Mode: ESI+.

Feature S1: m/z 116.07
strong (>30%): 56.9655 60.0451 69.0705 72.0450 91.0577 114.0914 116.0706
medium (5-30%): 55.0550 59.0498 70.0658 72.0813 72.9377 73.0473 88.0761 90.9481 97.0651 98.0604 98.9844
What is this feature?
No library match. Formula: undetermined. Low-mass fragments fit 98.0604 C5H8NO+, 88.0761 C4H10NO+, 72.0813 C4H10N+, 72.0450 C3H6NO+, 70.0658 C4H8N+, 69.0705 C5H9+, 60.0451 C2H6NO+, 59.0498 C3H7O+. It comes off at 2.2 min.

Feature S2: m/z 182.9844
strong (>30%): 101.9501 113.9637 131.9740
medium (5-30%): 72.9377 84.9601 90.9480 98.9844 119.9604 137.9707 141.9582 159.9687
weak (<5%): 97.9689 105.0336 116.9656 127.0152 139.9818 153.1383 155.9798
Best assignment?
Reads as inorganic or metal-containing ion. Estimated probability 0.80. It comes off at 2.3 min.

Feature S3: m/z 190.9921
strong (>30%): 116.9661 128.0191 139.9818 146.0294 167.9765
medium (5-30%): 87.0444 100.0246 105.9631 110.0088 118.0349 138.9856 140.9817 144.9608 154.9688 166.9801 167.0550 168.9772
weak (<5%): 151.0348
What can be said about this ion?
Reads as inorganic or metal-containing ion. Estimated probability 0.80. It comes off at 2.3 min.

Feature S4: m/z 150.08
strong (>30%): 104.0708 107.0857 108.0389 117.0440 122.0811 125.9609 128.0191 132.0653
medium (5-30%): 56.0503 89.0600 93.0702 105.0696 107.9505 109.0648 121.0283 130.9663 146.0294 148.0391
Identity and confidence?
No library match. Formula: undetermined. Low-mass fragments fit 109.0648 C7H9O+, 105.0696 C8H9+, 93.0702 C7H9+. It comes off at 2.2 min.

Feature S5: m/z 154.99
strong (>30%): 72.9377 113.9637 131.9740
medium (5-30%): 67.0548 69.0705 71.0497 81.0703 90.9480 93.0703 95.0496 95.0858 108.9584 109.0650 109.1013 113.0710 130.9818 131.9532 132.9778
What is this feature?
Probably not a sample metabolite as such: iron adduct ion, FeC4H7N2O+. Estimated probability 0.94. It comes off at 2.3 min.

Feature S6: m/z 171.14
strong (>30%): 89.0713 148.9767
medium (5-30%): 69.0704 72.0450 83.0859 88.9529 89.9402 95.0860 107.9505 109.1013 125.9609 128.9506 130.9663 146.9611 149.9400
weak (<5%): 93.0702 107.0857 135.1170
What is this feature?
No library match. Formula: undetermined. Low-mass fragments fit 109.1013 C8H13+, 95.0860 C7H11+, 83.0859 C6H11+, 69.0704 C5H9+. It comes off at 2.2 min.

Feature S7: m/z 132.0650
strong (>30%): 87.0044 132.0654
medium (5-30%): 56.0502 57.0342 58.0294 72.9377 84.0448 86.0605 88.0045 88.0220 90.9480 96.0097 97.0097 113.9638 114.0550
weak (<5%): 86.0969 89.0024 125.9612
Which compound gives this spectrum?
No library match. Formula: undetermined. Low-mass fragments fit 114.0550 C5H8NO2+, 86.0605 C4H8NO+, 84.0448 C4H6NO+, 58.0294 C2H4NO+, 57.0342 C3H5O+, 56.0502 C3H6N+. It comes off at 2.3 min.

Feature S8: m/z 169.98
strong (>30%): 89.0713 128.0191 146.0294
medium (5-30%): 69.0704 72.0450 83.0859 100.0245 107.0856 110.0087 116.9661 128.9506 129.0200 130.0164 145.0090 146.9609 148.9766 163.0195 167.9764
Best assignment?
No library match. Formula: undetermined. It comes off at 2.3 min.

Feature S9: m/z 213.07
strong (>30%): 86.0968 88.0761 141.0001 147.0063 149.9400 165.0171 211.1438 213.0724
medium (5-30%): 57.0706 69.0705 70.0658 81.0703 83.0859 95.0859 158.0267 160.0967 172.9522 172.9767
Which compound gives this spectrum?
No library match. Formula: undetermined. Low-mass fragments fit 95.0859 C7H11+, 88.0761 C4H10NO+, 86.0968 C5H12N+, 83.0859 C6H11+, 81.0703 C6H9+, 70.0658 C4H8N+, 69.0705 C5H9+, 57.0706 C4H9+. It comes off at 2.4 min.

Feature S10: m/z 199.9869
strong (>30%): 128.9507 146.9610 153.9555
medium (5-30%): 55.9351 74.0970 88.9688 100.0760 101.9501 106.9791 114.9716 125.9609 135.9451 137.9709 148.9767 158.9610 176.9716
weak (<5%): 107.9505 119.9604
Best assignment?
Reads as inorganic or metal-containing ion. Estimated probability 0.80. It comes off at 2.3 min.

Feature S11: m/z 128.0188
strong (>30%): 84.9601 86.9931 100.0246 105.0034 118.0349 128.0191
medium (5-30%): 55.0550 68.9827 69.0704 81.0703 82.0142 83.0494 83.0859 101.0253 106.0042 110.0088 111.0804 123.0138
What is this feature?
Probably not a sample metabolite as such: magnesium adduct ion, MgC3H6NO3+. Estimated probability 0.81. It comes off at 2.3 min.

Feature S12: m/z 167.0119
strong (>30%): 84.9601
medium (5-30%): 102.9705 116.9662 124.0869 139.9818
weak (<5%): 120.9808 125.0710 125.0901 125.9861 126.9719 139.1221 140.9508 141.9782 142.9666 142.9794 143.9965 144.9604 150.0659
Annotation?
Reads as inorganic or metal-containing ion. Estimated probability 0.80. It comes off at 2.3 min.

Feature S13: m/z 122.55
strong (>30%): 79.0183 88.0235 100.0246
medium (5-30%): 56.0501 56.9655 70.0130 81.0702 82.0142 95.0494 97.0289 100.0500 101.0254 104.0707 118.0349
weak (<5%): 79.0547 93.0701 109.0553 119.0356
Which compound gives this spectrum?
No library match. Formula: undetermined. It comes off at 2.3 min.

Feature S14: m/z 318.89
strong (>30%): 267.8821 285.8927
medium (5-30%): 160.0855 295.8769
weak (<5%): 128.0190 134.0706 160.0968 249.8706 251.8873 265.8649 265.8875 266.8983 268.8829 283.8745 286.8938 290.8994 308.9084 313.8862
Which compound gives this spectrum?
Reads as inorganic or metal-containing ion. Estimated probability 0.80. It comes off at 2.3 min.

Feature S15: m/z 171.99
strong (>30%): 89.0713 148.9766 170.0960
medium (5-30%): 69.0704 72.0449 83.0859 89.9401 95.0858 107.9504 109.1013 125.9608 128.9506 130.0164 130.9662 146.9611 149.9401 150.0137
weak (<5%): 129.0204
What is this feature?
Probably not a sample metabolite as such: iron adduct ion, FeC2H9N2O2Na+. Estimated probability 0.89. It comes off at 2.3 min.

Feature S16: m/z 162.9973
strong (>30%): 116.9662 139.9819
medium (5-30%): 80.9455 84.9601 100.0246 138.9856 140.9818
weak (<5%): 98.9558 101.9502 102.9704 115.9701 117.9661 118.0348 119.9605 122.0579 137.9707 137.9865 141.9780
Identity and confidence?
Reads as inorganic or metal-containing ion. Estimated probability 0.80. It comes off at 2.3 min.

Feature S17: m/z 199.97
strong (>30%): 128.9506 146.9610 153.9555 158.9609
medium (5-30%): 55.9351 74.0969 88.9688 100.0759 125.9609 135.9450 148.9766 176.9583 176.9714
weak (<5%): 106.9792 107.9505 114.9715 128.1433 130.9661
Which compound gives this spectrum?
Reads as inorganic or metal-containing ion. Estimated probability 0.80. It comes off at 2.2 min.

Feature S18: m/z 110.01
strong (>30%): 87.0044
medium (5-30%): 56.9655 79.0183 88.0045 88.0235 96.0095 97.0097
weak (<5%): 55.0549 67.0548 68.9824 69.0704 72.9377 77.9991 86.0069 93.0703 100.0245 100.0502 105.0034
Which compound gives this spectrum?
Probably not a sample metabolite as such: magnesium adduct ion, MgC3H4NO2+. Estimated probability 0.94. It comes off at 2.3 min.

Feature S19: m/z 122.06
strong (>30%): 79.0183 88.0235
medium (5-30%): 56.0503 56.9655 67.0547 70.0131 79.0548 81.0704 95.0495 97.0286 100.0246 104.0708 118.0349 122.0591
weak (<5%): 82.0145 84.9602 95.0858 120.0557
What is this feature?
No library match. Formula: undetermined. Low-mass fragments fit 95.0495 C6H7O+, 79.0548 C6H7+, 79.0183 C5H3O+, 67.0547 C5H7+. It comes off at 2.3 min.

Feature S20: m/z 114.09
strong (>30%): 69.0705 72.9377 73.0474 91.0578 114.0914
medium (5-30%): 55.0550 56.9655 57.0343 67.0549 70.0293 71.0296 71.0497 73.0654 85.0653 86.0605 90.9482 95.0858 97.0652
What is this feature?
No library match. Formula: undetermined. Low-mass fragments fit 97.0652 C6H9O+, 86.0605 C4H8NO+, 85.0653 C5H9O+, 73.0654 C4H9O+, 71.0497 C4H7O+, 70.0293 C3H4NO+, 69.0705 C5H9+, 67.0549 C5H7+. It comes off at 2.2 min.

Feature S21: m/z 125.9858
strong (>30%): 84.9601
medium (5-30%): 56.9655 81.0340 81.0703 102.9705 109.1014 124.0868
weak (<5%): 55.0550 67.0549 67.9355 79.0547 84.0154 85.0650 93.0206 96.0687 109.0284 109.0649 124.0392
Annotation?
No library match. Formula: undetermined. It comes off at 2.3 min.

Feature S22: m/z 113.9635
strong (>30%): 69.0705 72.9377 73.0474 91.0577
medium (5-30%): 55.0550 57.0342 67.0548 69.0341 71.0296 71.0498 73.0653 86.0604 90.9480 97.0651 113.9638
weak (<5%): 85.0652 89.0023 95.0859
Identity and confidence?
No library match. Formula: undetermined. It comes off at 2.3 min.

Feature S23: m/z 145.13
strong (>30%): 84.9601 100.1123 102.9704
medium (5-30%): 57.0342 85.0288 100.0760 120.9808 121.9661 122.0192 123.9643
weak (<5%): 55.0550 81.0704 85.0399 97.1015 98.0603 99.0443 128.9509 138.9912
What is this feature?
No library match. Formula: undetermined. It comes off at 2.2 min.

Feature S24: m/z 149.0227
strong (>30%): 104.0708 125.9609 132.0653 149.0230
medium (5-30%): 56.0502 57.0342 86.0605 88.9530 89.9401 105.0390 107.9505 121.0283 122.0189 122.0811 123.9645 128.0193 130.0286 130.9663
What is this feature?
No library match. Formula: undetermined. Low-mass fragments fit 121.0283 C7H5O2+, 86.0605 C4H8NO+, 57.0342 C3H5O+. It comes off at 2.3 min.

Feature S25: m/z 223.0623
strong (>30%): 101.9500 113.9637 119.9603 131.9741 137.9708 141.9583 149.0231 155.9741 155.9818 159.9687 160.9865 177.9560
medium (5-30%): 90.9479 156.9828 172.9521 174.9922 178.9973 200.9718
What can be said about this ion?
Reads as inorganic or metal-containing ion. This scan alone may not settle the call. Estimated probability 0.76. It comes off at 2.2 min.

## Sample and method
Organism or sample type: Nostoc punctiforme
Mass spectrometer: Q Exactive
Preparation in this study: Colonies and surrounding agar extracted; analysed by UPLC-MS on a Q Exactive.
Medium: BG11 agar (with nitrogen)
Strain: ATCC 29133 (PCC 73102)
Extract: colony and surrounding agar
Genotype: wild type
Dataset: Nostoc punctiforme ATCC 29133
